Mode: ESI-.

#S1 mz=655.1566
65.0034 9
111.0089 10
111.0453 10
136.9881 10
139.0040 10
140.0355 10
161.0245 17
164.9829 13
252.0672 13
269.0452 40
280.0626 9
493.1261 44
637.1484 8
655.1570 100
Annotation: Neutral losses: H2O to 637.1484. Low-mass fragments fit 140.0355 C6H6NO3-, 111.0453 C6H7O2-, 111.0089 C5H3O3-. Ranked ion formulas (unconfirmed): C34H27N2O12- 0.38. Collision energy 27.5.

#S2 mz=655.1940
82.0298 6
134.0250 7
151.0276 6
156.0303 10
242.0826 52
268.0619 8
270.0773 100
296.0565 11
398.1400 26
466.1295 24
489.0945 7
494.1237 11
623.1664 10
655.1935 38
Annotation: Ranked ion formulas (unconfirmed): C35H31N2O11- 0.58. Top candidate: [M-H]- of C35H32N2O11. Under C35H31N2O11-: main product ions: 623.1664 C34H27N2O10-, 494.1237 C29H20NO7-, 489.0945 C25H17N2O9-, 466.1295 C28H20NO6-, 398.1400 C25H20NO4-, 296.0565 C16H10NO5-, 270.0773 C15H12NO4-, 268.0619 C15H10NO4-, 242.0826 C14H12NO3-, 156.0303 C6H6NO4-, 134.0250 C7H4NO2-, 82.0298 C4H4NO-. Collision energy 27.5.

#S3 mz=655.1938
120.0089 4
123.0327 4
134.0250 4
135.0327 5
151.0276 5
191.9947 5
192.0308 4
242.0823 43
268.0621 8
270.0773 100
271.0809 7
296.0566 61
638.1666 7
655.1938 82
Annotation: Ranked ion formulas (unconfirmed): C35H31N2O11- 0.51. Top candidate: [M-H]- of C35H32N2O11. Under C35H31N2O11-: fragments: 638.1666 C35H28NO11-, 296.0566 C16H10NO5-, 270.0773 C15H12NO4-, 268.0621 C15H10NO4-, 242.0823 C14H12NO3-, 134.0250 C7H4NO2-. Collision energy 27.5.

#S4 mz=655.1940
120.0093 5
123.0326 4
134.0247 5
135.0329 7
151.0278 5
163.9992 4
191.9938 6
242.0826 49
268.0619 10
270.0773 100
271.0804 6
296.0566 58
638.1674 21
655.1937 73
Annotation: Neutral losses: NH3 to 638.1674. Ranked ion formulas (unconfirmed): C35H31N2O11- 0.60. Top candidate: [M-H]- of C35H32N2O11. Under C35H31N2O11-: assigned ions: 638.1674 C35H28NO11-, 296.0566 C16H10NO5-, 270.0773 C15H12NO4-, 268.0619 C15H10NO4-, 242.0826 C14H12NO3-, 134.0247 C7H4NO2-. Collision energy 27.5.

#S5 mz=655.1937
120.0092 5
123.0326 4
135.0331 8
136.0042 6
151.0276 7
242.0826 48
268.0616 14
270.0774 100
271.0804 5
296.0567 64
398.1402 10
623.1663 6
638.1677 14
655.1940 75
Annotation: Neutral losses: NH3 to 638.1677. Ranked ion formulas (unconfirmed): C35H31N2O11- 0.65. Top candidate: [M-H]- of C35H32N2O11. Under C35H31N2O11-: assigned ions: 638.1677 C35H28NO11-, 623.1663 C34H27N2O10-, 398.1402 C25H20NO4-, 296.0567 C16H10NO5-, 270.0774 C15H12NO4-, 268.0616 C15H10NO4-, 242.0826 C14H12NO3-. Collision energy 27.5.

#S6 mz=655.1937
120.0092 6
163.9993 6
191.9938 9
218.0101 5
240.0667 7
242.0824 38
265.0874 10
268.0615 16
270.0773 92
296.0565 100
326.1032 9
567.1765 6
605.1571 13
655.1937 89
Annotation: Ranked ion formulas (unconfirmed): C35H31N2O11- 0.16. Collision energy 27.5.

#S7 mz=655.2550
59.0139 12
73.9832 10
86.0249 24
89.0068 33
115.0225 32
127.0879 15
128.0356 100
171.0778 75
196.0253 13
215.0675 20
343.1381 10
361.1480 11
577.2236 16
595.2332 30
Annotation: Neutral losses: C2H4O2 to 595.2332. Low-mass fragments fit 171.0778 C7H11N2O3-, 128.0356 C5H6NO3-, 127.0879 C6H11N2O-, 86.0249 C3H4NO2-, 59.0139 C2H3O2-. Collision energy 27.5.

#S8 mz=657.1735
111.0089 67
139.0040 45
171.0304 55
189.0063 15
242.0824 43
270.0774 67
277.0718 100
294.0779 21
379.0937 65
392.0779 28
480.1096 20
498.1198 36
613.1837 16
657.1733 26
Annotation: Neutral losses: CO2 to 613.1837. Low-mass fragments fit 171.0304 C7H7O5-, 111.0089 C5H3O3-. Ranked ion formulas (unconfirmed): C34H29N2O12- 0.13. Collision energy 27.5.

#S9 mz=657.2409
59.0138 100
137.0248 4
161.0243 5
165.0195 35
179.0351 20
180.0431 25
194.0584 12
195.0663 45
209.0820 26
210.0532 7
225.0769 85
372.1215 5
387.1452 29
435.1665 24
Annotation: Tentatively COc1cc(C=CCO)cc(OC)c1OC(CO)C(O)c1cc(OC)c(OC2OC(CO)C(O)C(O)C2O)c(OC)c1 or a related isomer (C28H38O14, [M+CH3COO]-). Collision energy 27.5.
Possible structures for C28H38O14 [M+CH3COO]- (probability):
COc1cc(C=CCO)cc(OC)c1OC(CO)C(O)c1cc(OC)c(OC2OC(CO)C(O)C(O)C2O)c(OC)c1: 20%
other: 80%
Peak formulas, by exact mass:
m/z 59.0138 C2H3O2-
m/z 161.0243 C9H5O3-
m/z 165.0195 C8H5O4-
m/z 179.0351 C9H7O4-
m/z 180.0431 C9H8O4-•
m/z 194.0584 C10H10O4-•
m/z 195.0663 C10H11O4-
m/z 209.0820 C11H13O4-
m/z 225.0769 C11H13O5-
m/z 387.1452 C21H23O7-
m/z 435.1665 C22H27O9-

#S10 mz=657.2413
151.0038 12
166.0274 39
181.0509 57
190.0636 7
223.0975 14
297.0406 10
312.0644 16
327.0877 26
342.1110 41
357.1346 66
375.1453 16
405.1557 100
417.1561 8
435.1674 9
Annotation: Likely formula C28H38O14 ([M+CH3COO]-, ion C30H41O16-). Class: Lignan glycosides. Collision energy 27.5.
Possible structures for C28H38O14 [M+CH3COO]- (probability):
COc1cc(C2OC(c3cc(OC)c(OC4OC(CO)C(O)C(O)C4O)c(OC)c3)C(CO)C2CO)cc(OC)c1O: 8%
COc1cc(C2OCC(C(O)c3cc(OC)c(OC4OC(CO)C(O)C(O)C4O)c(OC)c3)C2CO)cc(OC)c1O (in silico): 8%
other: 84%
Peak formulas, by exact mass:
m/z 166.0274 C8H6O4-•
m/z 181.0509 C9H9O4-
m/z 223.0975 C12H15O4-
m/z 297.0406 C16H9O6-
m/z 312.0644 C17H12O6-•
m/z 327.0877 C18H15O6-
m/z 342.1110 C19H18O6-•
m/z 357.1346 C20H21O6-
m/z 375.1453 C20H23O7-
m/z 405.1557 C21H25O8-
m/z 417.1561 C22H25O8-
m/z 435.1674 C22H27O9-

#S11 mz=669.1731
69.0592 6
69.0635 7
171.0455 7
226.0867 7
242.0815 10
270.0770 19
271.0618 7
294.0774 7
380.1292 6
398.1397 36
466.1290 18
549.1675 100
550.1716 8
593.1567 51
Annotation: Ranked ion formulas (unconfirmed): C36H33N2O7S2- 0.17. Collision energy 27.5.

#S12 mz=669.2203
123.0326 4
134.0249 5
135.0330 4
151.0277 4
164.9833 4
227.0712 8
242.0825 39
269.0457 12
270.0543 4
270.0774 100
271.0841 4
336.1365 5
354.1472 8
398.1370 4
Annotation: Ranked ion formulas (unconfirmed): C35H33N4O10- 0.13. Collision energy 27.5.

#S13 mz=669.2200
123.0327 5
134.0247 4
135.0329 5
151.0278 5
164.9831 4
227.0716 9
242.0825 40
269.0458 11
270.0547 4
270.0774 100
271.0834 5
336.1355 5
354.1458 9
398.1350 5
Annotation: Ranked ion formulas (unconfirmed): C35H33N4O10- 0.13. Collision energy 27.5.

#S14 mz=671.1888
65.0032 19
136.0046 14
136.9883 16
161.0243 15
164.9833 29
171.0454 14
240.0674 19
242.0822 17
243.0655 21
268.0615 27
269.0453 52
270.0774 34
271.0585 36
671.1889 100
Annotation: Unknown. Collision energy 27.5.

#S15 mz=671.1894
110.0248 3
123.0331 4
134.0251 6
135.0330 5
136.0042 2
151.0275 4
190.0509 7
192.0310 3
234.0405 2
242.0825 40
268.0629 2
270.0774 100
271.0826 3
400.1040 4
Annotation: No annotation. Collision energy 27.5.

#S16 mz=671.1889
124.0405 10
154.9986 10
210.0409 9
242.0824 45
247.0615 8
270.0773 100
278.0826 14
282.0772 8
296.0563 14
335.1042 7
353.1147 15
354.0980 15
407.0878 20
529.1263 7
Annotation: Low-mass fragments fit 124.0405 C6H6NO2-. Ranked ion formulas (unconfirmed): C35H31N2O12- 0.32. Collision energy 27.5.

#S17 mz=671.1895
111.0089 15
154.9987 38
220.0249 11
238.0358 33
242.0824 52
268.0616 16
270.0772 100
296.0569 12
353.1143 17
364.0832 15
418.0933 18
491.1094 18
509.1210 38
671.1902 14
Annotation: Low-mass fragments fit 111.0089 C5H3O3-. Ranked ion formulas (unconfirmed): C35H31N2O12- 0.08. Collision energy 27.5.

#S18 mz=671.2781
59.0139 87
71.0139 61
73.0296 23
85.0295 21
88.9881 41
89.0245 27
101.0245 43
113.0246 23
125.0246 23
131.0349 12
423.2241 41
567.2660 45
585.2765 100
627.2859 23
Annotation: Ranked ion formulas (unconfirmed): C28H47O18- 0.61; C39H44O8P- 0.32. Under C28H47O18-: assigned ions: 627.2859 C27H47O16-, 585.2765 C25H45O15-, 567.2660 C25H43O14-, 423.2241 C19H35O10-, 131.0349 C5H7O4-, 125.0246 C6H5O3-, 113.0246 C5H5O3-, 101.0245 C4H5O3-, 89.0245 C3H5O3-, 88.9881 C2HO4-, 85.0295 C4H5O2-, 73.0296 C3H5O2-, 71.0139 C3H3O2-, 59.0139 C2H3O2-. Collision energy 27.5.

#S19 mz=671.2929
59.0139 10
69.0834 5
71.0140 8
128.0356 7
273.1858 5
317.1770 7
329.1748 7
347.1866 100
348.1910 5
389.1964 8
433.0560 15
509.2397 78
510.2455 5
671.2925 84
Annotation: Tentatively CC(CO)c1cc2c(c(O)c1OC1OC(CO)C(O)C(O)C1O)C1(C)CCCC(C)(C(=O)OC3OC(CO)C(O)C(O)C3O)C1CC2 or a related isomer (C32H48O15, [M-H]-). Collision energy 27.5.
Peak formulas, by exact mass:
m/z 59.0139 C2H3O2-
m/z 71.0140 C3H3O2-
m/z 273.1858 C18H25O2-
m/z 317.1770 C19H25O4-
m/z 347.1866 C20H27O5-
m/z 389.1964 C22H29O6-
m/z 509.2397 C26H37O10- (C6H10O5 lost)
m/z 671.2925 C32H47O15- (precursor)

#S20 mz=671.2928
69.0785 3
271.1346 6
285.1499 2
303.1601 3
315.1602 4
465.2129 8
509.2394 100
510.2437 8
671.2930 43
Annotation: Tentatively CC(O)Cc1cc2c(c(O)c1OC1OC(CO)C(O)C(O)C1O)C1(C)CCC(OC3OC(CO)C(O)C(O)C3O)C(C)(C)C1CC2=O or a related isomer (C32H48O15, [M-H]-). Class: Prenol lipids. Collision energy 27.5.
Possible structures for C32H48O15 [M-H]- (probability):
CC(O)Cc1cc2c(c(O)c1OC1OC(CO)C(O)C(O)C1O)C1(C)CCC(OC3OC(CO)C(O)C(O)C3O)C(C)(C)C1CC2=O: 36%
CC(O)Cc1cc2c(c(O)c1OC1OC(CO)C(O)C(O)C1OC1OC(CO)C(O)C(O)C1O)C1(C)CCC(O)C(C)(C)C1CC2=O: 3%
other: 61%
Peak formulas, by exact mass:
m/z 271.1346 C17H19O3-
m/z 465.2129 C24H33O9-
m/z 509.2394 C26H37O10- (C6H10O5 lost)
m/z 671.2930 C32H47O15- (precursor)

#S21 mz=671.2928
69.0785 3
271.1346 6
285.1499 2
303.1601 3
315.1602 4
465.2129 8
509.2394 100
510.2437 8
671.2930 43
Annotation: Tentatively CC(O)Cc1cc2c(c(O)c1OC1OC(CO)C(O)C(O)C1O)C1(C)CCC(OC3OC(CO)C(O)C(O)C3O)C(C)(C)C1CC2=O or a related isomer (C32H48O15, [M-H]-). Collision energy 27.5.
Possible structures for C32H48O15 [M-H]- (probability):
CC(O)Cc1cc2c(c(O)c1OC1OC(CO)C(O)C(O)C1O)C1(C)CCC(OC3OC(CO)C(O)C(O)C3O)C(C)(C)C1CC2=O: 36%
CC(O)Cc1cc2c(c(O)c1OC1OC(CO)C(O)C(O)C1OC1OC(CO)C(O)C(O)C1O)C1(C)CCC(O)C(C)(C)C1CC2=O: 3%
other: 61%
Peak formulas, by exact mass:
m/z 271.1346 C17H19O3-
m/z 465.2129 C24H33O9-
m/z 509.2394 C26H37O10- (C6H10O5 lost)
m/z 671.2930 C32H47O15- (precursor)

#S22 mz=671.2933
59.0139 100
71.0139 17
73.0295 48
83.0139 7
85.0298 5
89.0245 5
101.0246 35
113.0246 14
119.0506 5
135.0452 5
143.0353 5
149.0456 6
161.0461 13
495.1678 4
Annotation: Ion formula probably C32H47O15-. Collision energy 27.5.
Peak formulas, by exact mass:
m/z 59.0139 C2H3O2-
m/z 71.0139 C3H3O2-
m/z 73.0295 C3H5O2-
m/z 83.0139 C4H3O2-
m/z 85.0298 C4H5O2-
m/z 89.0245 C3H5O3-
m/z 101.0246 C4H5O3-
m/z 113.0246 C5H5O3-
m/z 119.0506 C8H7O-
m/z 135.0452 C8H7O2-
m/z 143.0353 C6H7O4-
m/z 149.0456 C5H9O5-
m/z 161.0461 C6H9O5-

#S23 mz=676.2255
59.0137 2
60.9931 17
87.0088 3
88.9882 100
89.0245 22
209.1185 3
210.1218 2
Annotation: Ranked ion formulas (unconfirmed): C32H38NO15- 0.77. Top candidate: [M-H]- of C32H39NO15. Under C32H38NO15-: peaks explained: 89.0245 C3H5O3-, 88.9882 C2HO4-, 60.9931 CHO3-. Collision energy 27.5.

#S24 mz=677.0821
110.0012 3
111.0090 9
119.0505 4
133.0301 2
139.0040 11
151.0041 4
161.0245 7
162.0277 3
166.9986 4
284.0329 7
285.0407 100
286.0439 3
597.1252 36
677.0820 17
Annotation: Neutral losses: SO3 to 597.1252. Low-mass fragments fit 111.0090 C5H3O3-. Collision energy 27.5.

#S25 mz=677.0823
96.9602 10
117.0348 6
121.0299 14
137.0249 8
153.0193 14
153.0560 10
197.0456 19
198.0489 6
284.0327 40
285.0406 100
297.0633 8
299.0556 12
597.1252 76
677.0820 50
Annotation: Neutral losses: SO3 to 597.1252. Low-mass fragments fit 153.0560 C8H9O3-. Collision energy 27.5.

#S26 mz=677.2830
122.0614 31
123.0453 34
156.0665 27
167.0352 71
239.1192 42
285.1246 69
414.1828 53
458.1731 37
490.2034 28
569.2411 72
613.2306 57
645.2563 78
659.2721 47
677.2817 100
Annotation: Neutral losses: H2O to 659.2721, CH4O to 645.2563. Ranked ion formulas (unconfirmed): C35H41N4O10- 0.52. Top candidate: [M-H]- of C35H42N4O10. Under C35H41N4O10-: assigned ions: 659.2721 C35H39N4O9-, 645.2563 C34H37N4O9-, 613.2306 C33H33N4O8-, 490.2034 C32H28NO4-, 458.1731 C26H24N3O5-, 414.1828 C25H24N3O3-, 285.1246 C16H17N2O3-, 239.1192 C15H15N2O-, 167.0352 C8H7O4-, 156.0665 C7H10NO3-, 123.0453 C7H7O2-, 122.0614 C7H8NO-. Collision energy 27.5.

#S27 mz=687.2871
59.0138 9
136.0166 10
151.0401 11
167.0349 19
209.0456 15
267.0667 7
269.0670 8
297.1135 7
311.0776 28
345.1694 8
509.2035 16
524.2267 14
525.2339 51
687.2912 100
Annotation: Likely formula C32H48O16 ([M-H]-, ion C32H47O16-). Collision energy 27.5.
Peak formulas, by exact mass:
m/z 59.0138 C2H3O2-
m/z 136.0166 C7H4O3-•
m/z 151.0401 C8H7O3-
m/z 167.0349 C8H7O4-
m/z 209.0456 C10H9O5-
m/z 267.0667 C16H11O4-
m/z 269.0670 C12H13O7-
m/z 297.1135 C18H17O4-
m/z 311.0776 C14H15O8-
m/z 509.2035 C25H33O11- (C7H14O5 lost)
m/z 524.2267 C26H36O11-•
m/z 525.2339 C26H37O11- (C6H10O5 lost)
m/z 687.2912 C32H47O16- (precursor)

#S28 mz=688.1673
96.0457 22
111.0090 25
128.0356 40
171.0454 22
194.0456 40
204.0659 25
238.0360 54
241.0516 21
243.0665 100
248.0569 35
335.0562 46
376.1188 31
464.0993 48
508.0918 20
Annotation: Ranked ion formulas (unconfirmed): C35H30NO14- 0.87. Top candidate: [M-H]- of C35H31NO14. Under C35H30NO14-: peaks explained: 464.0993 C24H18NO9-, 376.1188 C22H18NO5-, 335.0562 C19H11O6-, 248.0569 C12H10NO5-, 243.0665 C14H11O4-, 241.0516 C14H9O4-, 238.0360 C10H8NO6-, 194.0456 C9H8NO4-, 171.0454 C11H7O2-, 128.0356 C5H6NO3-, 111.0090 C5H3O3-, 96.0457 C5H6NO-. Collision energy 27.5.

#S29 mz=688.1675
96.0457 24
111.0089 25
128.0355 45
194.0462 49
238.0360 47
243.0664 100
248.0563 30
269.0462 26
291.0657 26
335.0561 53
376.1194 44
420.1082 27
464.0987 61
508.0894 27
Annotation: Ranked ion formulas (unconfirmed): C35H30NO14- 0.84. Top candidate: [M-H]- of C35H31NO14. Under C35H30NO14-: fragments: 508.0894 C25H18NO11-, 464.0987 C24H18NO9-, 420.1082 C23H18NO7-, 376.1194 C22H18NO5-, 335.0561 C19H11O6-, 291.0657 C18H11O4-, 269.0462 C15H9O5-, 248.0563 C12H10NO5-, 243.0664 C14H11O4-, 238.0360 C10H8NO6-, 194.0462 C9H8NO4-, 128.0355 C5H6NO3-, 111.0089 C5H3O3-, 96.0457 C5H6NO-. Collision energy 27.5.

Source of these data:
Study organism: Scutellaria barbata
MS platform: Q Exactive
Project: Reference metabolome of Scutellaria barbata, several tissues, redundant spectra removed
